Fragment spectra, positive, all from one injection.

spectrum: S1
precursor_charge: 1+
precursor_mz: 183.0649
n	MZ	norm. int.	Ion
1	67.0543	46.9	C5H7+
2	72.9370	28.5
3	81.0698	64.1	C6H9+
4	91.0541	27.5	C7H7+
5	95.0490	51.5	C6H7O+
6	95.0854	43.6	C7H11+
7	113.9635	100.0
8	123.0439	35.0	C7H7O2+
9	137.0596	36.7	C8H9O2+
10	141.9585	28.8
$$$$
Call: Ion formula C9H11O4+; adduct and structure open. It comes off at 4 s.
Chance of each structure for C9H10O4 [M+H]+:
- Hydroxyphenyllactic acid, O=C(O)C(O)Cc1ccc(O)cc1 0.13
- not listed 0.87

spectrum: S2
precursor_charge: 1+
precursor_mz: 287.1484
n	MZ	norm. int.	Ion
1	69.0335	15.0	C4H5O+
2	81.0697	5.1	C6H9+
3	95.0855	4.1	C7H11+
4	105.0699	3.2
5	113.0595	100.0	C6H9O2+
6	129.0098	3.7
7	139.0055	4.9
8	174.9615	3.8
$$$$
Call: Tentatively C=C(C)C(=O)OCCOCCOCCOC(=O)C(=C)C or a related isomer (C14H22O6, [M+H]+). Class: Carboxylic acids and derivatives. It comes off at 5 s.
Chance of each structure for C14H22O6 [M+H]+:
- C=C(C)C(=O)OCCOCCOCCOC(=O)C(=C)C 0.42
- not listed 0.58

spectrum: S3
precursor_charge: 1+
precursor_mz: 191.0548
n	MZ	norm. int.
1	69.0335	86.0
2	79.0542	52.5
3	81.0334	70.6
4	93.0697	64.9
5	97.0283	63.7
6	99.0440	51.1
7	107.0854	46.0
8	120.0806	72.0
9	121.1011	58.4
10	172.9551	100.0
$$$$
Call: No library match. Formula: undetermined. Small ions: 120.0806 C8H10N+, 99.0440 C5H7O2+, 97.0283 C5H5O2+, 81.0334 C5H5O+, 69.0335 C4H5O+. It comes off at 6 s.

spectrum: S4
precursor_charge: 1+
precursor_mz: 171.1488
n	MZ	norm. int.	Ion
1	55.0545	78.7	C4H7+
2	69.0699	59.0	C5H9+
3	72.0443	100.0	C3H6NO+
4	79.0541	38.8	C6H7+
5	83.0854	51.5	C6H11+
6	89.0708	91.9	C3H9N2O+
7	97.0647	29.3	C6H9O+
8	107.0853	30.6	C8H11+
9	125.0959	30.7	C8H13O+
10	171.1491	94.3	precursor
$$$$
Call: Ion C9H19N2O+, likely [M+H]+ of C9H18N2O; structure open. It comes off at 6 s.

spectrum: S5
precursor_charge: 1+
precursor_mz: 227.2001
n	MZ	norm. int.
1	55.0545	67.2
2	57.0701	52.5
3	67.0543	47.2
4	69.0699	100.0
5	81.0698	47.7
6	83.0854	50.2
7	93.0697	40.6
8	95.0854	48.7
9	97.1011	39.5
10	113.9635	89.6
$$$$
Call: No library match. Formula: undetermined. Small ions: 97.1011 C7H13+, 95.0854 C7H11+, 83.0854 C6H11+, 81.0698 C6H9+, 69.0699 C5H9+, 67.0543 C5H7+, 57.0701 C4H9+, 55.0545 C4H7+. It comes off at 6 s.

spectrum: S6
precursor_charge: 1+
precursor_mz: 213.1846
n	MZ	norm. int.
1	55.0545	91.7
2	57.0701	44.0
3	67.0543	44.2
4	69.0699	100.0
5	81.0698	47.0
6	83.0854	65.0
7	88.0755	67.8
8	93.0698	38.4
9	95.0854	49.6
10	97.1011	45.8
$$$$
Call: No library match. Formula: undetermined. Small ions: 97.1011 C7H13+, 95.0854 C7H11+, 83.0854 C6H11+, 81.0698 C6H9+, 69.0699 C5H9+, 67.0543 C5H7+, 57.0701 C4H9+, 55.0545 C4H7+. It comes off at 7 s.

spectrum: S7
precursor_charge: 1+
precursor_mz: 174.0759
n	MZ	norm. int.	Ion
1	69.0336	20.0	C4H5O+
2	82.0732	13.4
3	84.0443	77.9	C4H6NO+
4	85.0282	29.0	C4H5O2+
5	91.0541	17.5
6	115.0389	14.2	C5H7O3+
7	118.0653	28.1
8	132.0805	13.2
9	146.0598	100.0
10	174.0760	38.7	precursor
$$$$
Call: Ion formula C7H12NO4+; adduct and structure open. It comes off at 7 s.

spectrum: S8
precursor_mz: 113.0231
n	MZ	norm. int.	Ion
1	57.0337	10.0	C3H5O+
2	67.0179	13.5	C4H3O+
3	67.0543	9.4
4	69.0335	44.8	C4H5O+
5	70.0287	8.3
6	95.0126	12.4	C5H3O2+
7	95.0490	4.0
8	95.0854	4.4
9	96.0078	5.6
10	113.0232	100.0	precursor
$$$$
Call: Tentatively 3-Furoic acid, O=C(O)c1ccoc1 or a related isomer (C5H4O3, [M+H]+). It comes off at 8 s.
Chance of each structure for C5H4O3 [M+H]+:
- 3-Furoic acid, O=C(O)c1ccoc1 0.22
- 5-hydroxypyran-2-one, O=c1ccc(O)co1 0.05
- 6-hydroxypyran-2-one, O=c1cccc(O)o1 0.03
- not listed 0.70

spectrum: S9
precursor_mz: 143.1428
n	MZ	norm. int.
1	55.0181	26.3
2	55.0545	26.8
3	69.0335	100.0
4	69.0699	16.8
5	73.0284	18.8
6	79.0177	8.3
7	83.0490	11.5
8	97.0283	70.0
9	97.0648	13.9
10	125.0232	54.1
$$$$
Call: Ion formula C9H19O+; adduct and structure open. It comes off at 9 s.

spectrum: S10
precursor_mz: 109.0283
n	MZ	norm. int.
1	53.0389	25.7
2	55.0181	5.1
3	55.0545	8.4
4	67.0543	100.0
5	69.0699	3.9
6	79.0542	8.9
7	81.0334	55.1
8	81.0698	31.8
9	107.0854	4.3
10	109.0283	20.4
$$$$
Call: Ion formula probably C6H5O2+. It comes off at 9 s.

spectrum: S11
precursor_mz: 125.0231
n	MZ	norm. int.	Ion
1	55.0545	13.4
2	69.0335	27.6	C4H5O+
3	69.0699	16.1
4	79.0178	22.1	C5H3O+
5	79.0542	19.9
6	81.0698	8.4
7	83.0491	15.2
8	97.0283	100.0	C5H5O2+
9	97.0646	10.6
10	125.0232	52.0	precursor
$$$$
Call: Ion C6H5O3+, likely [M+H]+ of C6H4O3; structure open. It comes off at 10 s.
Chance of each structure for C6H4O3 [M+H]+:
- 2,5-Furandicarboxaldehyde, O=Cc1ccc(C=O)o1 0.12
- 6-oxopyran-3-carbaldehyde, O=Cc1ccc(=O)oc1 0.04
- 2-(5-oxofuran-2-ylidene)acetaldehyde, O=CC=C1C=CC(=O)O1 0.04
- 7,8-dioxabicyclo[4.2.0]octa-1,3,5-trien-2-ol, Oc1cccc2ooc12 0.03
- not listed 0.77

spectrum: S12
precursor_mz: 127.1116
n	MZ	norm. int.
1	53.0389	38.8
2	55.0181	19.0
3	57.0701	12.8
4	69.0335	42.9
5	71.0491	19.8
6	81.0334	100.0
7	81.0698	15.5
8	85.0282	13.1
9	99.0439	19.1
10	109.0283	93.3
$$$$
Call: Ion formula C8H15O+; adduct and structure open. It comes off at 11 s.

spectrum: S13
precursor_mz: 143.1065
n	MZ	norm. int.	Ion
1	55.0181	23.2	C3H3O+
2	55.0545	27.5	C4H7+
3	69.0335	100.0	C4H5O+
4	69.0699	14.9	C5H9+
5	73.0283	19.4	C3H5O2+
6	79.0540	10.3	C6H7+
7	83.0490	15.1	C5H7O+
8	97.0283	72.6
9	125.0232	51.4
10	143.1065	11.7	precursor
$$$$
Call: Ion C8H15O2+, likely [M+H]+ of C8H14O2; structure open. It comes off at 11 s.

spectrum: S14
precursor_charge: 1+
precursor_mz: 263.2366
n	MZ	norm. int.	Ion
1	67.0543	69.9	C5H7+
2	79.0542	29.7	C6H7+
3	81.0698	100.0	C6H9+
4	91.0541	27.3	C7H7+
5	93.0697	27.7	C7H9+
6	95.0854	81.8	C7H11+
7	109.1011	40.3	C8H13+
8	133.1011	27.3	C10H13+
9	245.2260	51.5	C18H29+
10	263.2366	84.4	precursor
$$$$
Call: Ion formula C18H31O+; adduct and structure open. Class: Fatty Acyls. It comes off at 11 s.

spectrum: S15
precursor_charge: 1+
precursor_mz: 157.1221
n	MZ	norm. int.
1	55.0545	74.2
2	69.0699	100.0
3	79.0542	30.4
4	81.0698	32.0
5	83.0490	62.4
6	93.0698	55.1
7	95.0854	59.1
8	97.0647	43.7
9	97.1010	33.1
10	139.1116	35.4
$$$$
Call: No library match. Formula: undetermined. Precursor loses H2O to 139.1116, C2H4O2 to 97.1010. Small ions: 139.1116 C9H15O+, 97.1010 C7H13+, 97.0647 C6H9O+, 95.0854 C7H11+, 83.0490 C5H7O+, 81.0698 C6H9+, 69.0699 C5H9+, 55.0545 C4H7+. It comes off at 13 s.

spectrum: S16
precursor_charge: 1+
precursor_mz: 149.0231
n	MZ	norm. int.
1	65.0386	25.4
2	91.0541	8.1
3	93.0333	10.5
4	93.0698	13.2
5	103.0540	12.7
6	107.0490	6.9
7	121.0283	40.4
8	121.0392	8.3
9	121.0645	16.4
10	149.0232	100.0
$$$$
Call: Ion formula C8H5O3+; adduct and structure open. It comes off at 13 s.

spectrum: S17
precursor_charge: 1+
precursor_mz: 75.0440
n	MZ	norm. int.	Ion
1	56.9650	30.4
2	57.0337	100.0	C3H5O+
3	58.0290	19.7
4	58.0734	6.4
5	75.0440	48.6	precursor
$$$$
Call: Ion C3H7O2+, likely [M+H]+ of C3H6O2; structure open. It comes off at 13 s.
Chance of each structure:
- propionate, CCC(=O)O as [M+H]+ 0.21
- Reuterin, O=CCCO as [M+H]+ 0.13
- Hydroxyacetone, CC(=O)CO as [M+H]+ 0.11
- Glycerol, OCC(O)CO as [M+H-H2O]+ 0.05
- not listed 0.50

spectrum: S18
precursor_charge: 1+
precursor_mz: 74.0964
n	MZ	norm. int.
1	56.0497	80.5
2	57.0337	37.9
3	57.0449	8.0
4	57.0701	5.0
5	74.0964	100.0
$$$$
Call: Ion formula probably C4H12N+. It comes off at 14 s.

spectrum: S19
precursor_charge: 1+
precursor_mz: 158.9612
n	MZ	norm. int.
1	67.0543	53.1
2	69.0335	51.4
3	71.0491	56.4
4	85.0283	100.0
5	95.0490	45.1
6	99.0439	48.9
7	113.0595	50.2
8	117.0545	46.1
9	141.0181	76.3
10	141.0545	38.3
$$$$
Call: Probably not a sample metabolite as such: iron adduct ion, FeC3H5NO3+. A better scan would help confirm this. It comes off at 14 s.

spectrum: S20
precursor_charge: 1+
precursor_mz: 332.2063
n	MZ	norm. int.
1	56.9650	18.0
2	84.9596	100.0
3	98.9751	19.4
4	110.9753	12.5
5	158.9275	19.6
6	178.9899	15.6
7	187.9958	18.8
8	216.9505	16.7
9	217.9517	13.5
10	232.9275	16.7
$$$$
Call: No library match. Formula: undetermined. It comes off at 14 s.

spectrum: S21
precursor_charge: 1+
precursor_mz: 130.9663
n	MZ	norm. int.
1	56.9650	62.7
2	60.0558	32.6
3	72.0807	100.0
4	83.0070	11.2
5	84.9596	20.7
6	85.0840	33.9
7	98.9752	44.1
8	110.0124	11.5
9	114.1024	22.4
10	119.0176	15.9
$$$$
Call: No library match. Formula: undetermined. Precursor loses C2H2O3 to 56.9650. It comes off at 14 s.

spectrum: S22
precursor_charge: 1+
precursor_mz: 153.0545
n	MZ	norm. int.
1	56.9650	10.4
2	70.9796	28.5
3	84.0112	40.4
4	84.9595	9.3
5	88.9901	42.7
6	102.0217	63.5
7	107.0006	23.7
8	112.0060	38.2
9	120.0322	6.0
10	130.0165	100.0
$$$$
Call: Probably not a sample metabolite as such: calcium adduct ion, CaC2H13N2O3+. It comes off at 14 s.

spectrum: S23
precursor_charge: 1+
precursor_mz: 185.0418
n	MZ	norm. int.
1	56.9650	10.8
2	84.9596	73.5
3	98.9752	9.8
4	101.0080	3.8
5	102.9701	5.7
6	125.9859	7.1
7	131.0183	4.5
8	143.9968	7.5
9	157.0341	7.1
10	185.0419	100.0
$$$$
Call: Ion formula probably C6H10NaO5+. A better scan would help confirm this. It comes off at 18 s.

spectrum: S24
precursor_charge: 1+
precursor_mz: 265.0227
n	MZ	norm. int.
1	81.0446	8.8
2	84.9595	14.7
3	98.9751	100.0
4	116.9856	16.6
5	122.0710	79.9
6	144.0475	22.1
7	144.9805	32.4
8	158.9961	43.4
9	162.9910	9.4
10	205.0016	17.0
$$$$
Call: Probably not a sample metabolite as such: calcium adduct ion, CaC7H13O8+. A better scan would help confirm this. It comes off at 18 s.

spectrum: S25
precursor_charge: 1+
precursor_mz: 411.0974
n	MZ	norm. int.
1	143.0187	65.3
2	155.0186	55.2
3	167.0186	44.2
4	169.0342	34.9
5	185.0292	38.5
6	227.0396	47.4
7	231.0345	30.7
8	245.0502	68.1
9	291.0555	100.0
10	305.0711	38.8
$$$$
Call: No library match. Formula: undetermined. Precursor loses C6H12O6 to 231.0345. It comes off at 18 s.

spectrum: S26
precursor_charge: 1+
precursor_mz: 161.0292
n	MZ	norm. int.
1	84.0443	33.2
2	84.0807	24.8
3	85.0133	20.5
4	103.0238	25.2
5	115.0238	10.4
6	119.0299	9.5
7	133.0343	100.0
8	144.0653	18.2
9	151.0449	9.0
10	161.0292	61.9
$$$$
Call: Probably not a sample metabolite as such: magnesium adduct ion, MgC4H9O5+. It comes off at 18 s.

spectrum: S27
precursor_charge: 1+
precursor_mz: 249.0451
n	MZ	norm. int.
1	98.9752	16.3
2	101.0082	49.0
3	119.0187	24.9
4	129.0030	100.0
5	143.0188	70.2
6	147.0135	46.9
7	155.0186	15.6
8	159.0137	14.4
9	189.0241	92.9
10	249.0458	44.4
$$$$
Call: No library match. Formula: undetermined. Precursor loses C2H4O2 to 189.0241. It comes off at 18 s.

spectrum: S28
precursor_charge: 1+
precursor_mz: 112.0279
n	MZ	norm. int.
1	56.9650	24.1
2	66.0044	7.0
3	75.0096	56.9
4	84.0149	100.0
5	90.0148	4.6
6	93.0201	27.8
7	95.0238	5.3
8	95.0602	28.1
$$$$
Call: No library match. Formula: undetermined. Small ions: 95.0238 C4H3N2O+. It comes off at 19 s.

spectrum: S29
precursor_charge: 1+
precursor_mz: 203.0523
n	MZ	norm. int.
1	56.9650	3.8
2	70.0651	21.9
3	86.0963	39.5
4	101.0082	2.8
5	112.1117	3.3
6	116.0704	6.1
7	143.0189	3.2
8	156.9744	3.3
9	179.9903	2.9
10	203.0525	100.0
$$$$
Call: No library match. Formula: undetermined. It comes off at 20 s.

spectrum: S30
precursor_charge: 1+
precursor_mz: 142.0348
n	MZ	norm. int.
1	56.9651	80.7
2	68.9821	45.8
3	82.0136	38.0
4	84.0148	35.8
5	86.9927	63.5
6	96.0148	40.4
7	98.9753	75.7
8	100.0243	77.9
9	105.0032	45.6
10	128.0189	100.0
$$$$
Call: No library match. Formula: undetermined. Precursor loses C2H2O to 100.0243, C2H4O2 to 82.0136. It comes off at 20 s.

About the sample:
Sample origin: Mus musculus
Mass spectrometer: Q Exactive
Preparation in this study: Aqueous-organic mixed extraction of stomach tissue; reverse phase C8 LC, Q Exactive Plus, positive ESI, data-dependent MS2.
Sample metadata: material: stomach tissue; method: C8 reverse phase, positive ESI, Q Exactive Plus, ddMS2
Dataset: Mice GIMap Stomach Positive
